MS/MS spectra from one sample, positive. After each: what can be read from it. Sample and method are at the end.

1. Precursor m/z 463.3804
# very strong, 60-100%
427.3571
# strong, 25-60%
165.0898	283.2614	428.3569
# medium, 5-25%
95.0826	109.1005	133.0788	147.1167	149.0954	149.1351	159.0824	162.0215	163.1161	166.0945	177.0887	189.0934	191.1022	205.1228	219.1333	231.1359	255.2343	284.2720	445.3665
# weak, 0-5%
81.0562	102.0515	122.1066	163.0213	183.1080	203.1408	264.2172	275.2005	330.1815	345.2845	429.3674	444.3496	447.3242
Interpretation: Tentatively Cc1c(C)c2c(c(C)c1O)CCC(C)(CCCC(C)CCCC(C)(O)CCCC(C)(C)O)O2 or a related isomer (C29H50O4, [M+H]+). Eluted at 7.5 min.
Possible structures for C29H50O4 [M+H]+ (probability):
- Cc1c(C)c2c(c(C)c1O)CCC(C)(CCCC(C)CCCC(C)(O)CCCC(C)(C)O)O2: 37%
- CC1=C(C)C(=O)C(CCC(C)(O)CCCC(C)CCCC(C)CCCC(C)(C)O)=C(C)C1=O: 10%
- Cc1c(C)c2c(c(C)c1O)CCC(C)(CCCC(C)CC(O)CC(C)CCCC(C)(C)O)O2: 9%
- Cc1c(C)c2c(c(C)c1O)CC(O)C(C)(CCCC(C)CCCC(C)CCCC(C)CO)O2 (in silico): 4%
- other: 40%

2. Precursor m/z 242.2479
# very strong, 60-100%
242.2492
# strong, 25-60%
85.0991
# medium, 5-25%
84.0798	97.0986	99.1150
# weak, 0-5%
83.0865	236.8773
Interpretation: Tentative composition C15H32NO+. This scan alone may not settle the call. Eluted at 7.5 min.

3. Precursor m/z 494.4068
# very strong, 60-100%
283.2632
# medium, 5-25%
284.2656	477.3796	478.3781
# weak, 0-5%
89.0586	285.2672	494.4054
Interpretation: Composition C26H56NO7+; not identified further. Much of the strong signal is not assigned to this ion. Eluted at 7.5 min.

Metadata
Species: Homo sapiens
Mass spectrometer: maXis impact HD
Extract: 90% ethanol-water
Method: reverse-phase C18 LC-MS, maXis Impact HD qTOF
Material: stool (fecal swab)
Dataset: American Gut Phase 1 - Metabolomics
Keywords: human, stool, fecal, metabolome
